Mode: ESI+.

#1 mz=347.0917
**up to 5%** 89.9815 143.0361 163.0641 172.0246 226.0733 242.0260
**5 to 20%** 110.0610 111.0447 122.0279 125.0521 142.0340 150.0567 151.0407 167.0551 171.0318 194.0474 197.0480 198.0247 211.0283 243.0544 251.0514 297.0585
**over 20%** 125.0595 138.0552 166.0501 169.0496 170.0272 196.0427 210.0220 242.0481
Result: C13H19N2O7S+; most likely C13H18N2O7S as [M+H]+. No structure assigned. A better scan would help confirm this. Estimated probability 0.79. Eluted at 58 s.
Fragment ions: 242.0481 = C10H12NO4S+ | 226.0733 = C7H16NO5S+ | 210.0220 = C9H8NO3S+ | 198.0247 = C11H6N2S+• | 196.0427 = C9H10NO2S+ | 170.0272 = C7H8NO2S+ | 169.0496 = C8H9O4+ | 166.0501 = C8H8NO3+ | 142.0340 = C2H8NO6+ | 138.0552 = C7H8NO2+ | 125.0595 = C7H9O2+ | 122.0279 = C3H8NO2S+ | 111.0447 = C6H7O2+ | 110.0610 = C6H8NO+

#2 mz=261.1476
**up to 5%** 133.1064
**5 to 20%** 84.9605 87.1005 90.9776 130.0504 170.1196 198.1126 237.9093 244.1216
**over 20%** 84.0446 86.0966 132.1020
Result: C11H21N2O5+; most likely C11H20N2O5 as [M+H]+. No structure assigned. Estimated probability 0.78. Eluted at 59 s.
Fragment ions: 198.1126 = C10H16NO3+ | 132.1020 = C6H14NO2+ | 130.0504 = C5H8NO3+ | 86.0966 = C5H12N+ | 84.0446 = C4H6NO+
Possible structures for C11H20N2O5 [M+H]+ (probability): gamma-Glutamylleucine, CC(C)CC(NC(=O)CCC(N)C(=O)O)C(=O)O 0.15 | gamma-Glu-Ile, CCC(C)C(NC(=O)CCC(N)C(=O)O)C(=O)O 0.08 | something else 0.77

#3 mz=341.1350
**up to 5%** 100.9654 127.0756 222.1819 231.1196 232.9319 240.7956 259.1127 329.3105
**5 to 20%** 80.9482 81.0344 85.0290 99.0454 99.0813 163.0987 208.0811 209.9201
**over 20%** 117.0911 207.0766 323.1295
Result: Tentative composition C15H21N2O7+. Estimated probability 0.61. Eluted at 62 s.
Fragment ions: 207.0766 = C10H11N2O3+ | 127.0756 = C7H11O2+ | 117.0911 = C6H13O2+ | 99.0813 = C6H11O+ | 85.0290 = C4H5O2+ | 81.0344 = C5H5O+

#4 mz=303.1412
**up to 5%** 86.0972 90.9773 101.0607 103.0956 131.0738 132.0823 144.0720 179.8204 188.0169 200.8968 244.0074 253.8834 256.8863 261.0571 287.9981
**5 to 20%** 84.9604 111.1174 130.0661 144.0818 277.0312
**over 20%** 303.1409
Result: Low-mass fragments fit 111.1174 C8H15+, 86.0972 C5H12N+. Possible markers: 86.0972 (leucine or isoleucine immonium). No confident formula. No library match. Eluted at 63 s.

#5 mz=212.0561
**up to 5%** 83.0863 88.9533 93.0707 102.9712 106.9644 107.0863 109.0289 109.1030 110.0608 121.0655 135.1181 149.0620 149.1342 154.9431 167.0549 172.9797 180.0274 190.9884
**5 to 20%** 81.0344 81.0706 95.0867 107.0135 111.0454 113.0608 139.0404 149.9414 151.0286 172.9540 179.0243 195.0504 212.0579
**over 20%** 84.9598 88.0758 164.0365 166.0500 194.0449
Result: C9H10NO5+; most likely C9H9NO5 as [M+H]+. No structure assigned. A better scan would help confirm this. Estimated probability 0.92. Eluted at 63 s.
Fragment ions: 212.0579 = C9H10NO5+ (precursor) | 194.0449 = C9H8NO4+ | 166.0500 = C8H8NO3+ | 121.0655 = C8H9O+ | 109.0289 = C6H5O2+ | 81.0706 = C6H9+ | 81.0344 = C5H5O+
Possible structures for C9H9NO5 [M+H]+ (probability): DIMBOA, COc1ccc2c(c1)OC(O)C(=O)N2O 0.28 | something else 0.72

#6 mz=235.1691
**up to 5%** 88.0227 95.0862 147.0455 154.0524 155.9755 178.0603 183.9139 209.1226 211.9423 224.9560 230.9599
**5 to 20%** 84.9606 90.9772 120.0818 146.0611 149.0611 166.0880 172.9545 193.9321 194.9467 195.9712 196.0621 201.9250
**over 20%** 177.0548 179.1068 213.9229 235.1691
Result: Neutral losses: C4H8 to 179.1068. Low-mass fragments fit 95.0862 C7H11+. No confident formula. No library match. Eluted at 63 s.

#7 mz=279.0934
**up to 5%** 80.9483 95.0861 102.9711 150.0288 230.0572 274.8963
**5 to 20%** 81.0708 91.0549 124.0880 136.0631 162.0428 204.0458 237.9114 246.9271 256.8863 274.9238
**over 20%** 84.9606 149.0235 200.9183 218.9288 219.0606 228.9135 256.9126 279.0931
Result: Tentative composition C18H16OP+. This spectrum alone may not be enough to confirm it. Much of the strong signal is not assigned to this ion. Eluted at 63 s.

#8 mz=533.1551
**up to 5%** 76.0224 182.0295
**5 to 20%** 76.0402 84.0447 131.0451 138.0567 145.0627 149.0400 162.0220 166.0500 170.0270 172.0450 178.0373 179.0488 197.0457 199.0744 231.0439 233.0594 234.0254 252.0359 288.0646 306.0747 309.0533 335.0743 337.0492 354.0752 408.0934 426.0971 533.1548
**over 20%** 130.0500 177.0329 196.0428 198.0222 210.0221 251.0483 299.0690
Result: C20H29N4O11S+; most likely C20H28N4O11S as [M+H]+. No structure assigned. Likely class: Carboxylic acids and derivatives. Estimated probability 0.81. Eluted at 64 s.
Fragment ions: 533.1548 = C20H29N4O11S+ (precursor) | 426.0971 = C17H20N3O8S+ | 408.0934 = C18H18NO10+ | 354.0752 = C14H16N3O6S+ | 337.0492 = C14H13N2O6S+ | 335.0743 = C8H19N2O10S+ | 309.0533 = C13H13N2O5S+ | 299.0690 = C12H15N2O5S+ | 252.0359 = C7H10NO9+ | 234.0254 = C7H8NO8+ | 210.0221 = C9H8NO3S+ | 198.0222 = C8H8NO3S+ | 196.0428 = C9H10NO2S+ | 182.0295 = C4H8NO7+ | 172.0450 = C3H10NO7+ | 170.0270 = C7H8NO2S+ | 166.0500 = C8H8NO3+ | 162.0220 = C5H8NO3S+ | 131.0451 = C4H7N2O3+ | 130.0500 = C5H8NO3+ | 84.0447 = C4H6NO+ | 76.0402 = C2H6NO2+ | 76.0224 = C2H6NS+

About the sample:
Organism: Zea mays
Acquired on: Q-Exactive
Preparation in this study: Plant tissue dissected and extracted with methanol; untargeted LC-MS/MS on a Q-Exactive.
Material: corn plant tissue
Treatment: untreated control
Extract: methanol
Study: Corn-Bacillus Interaction V
MassIVE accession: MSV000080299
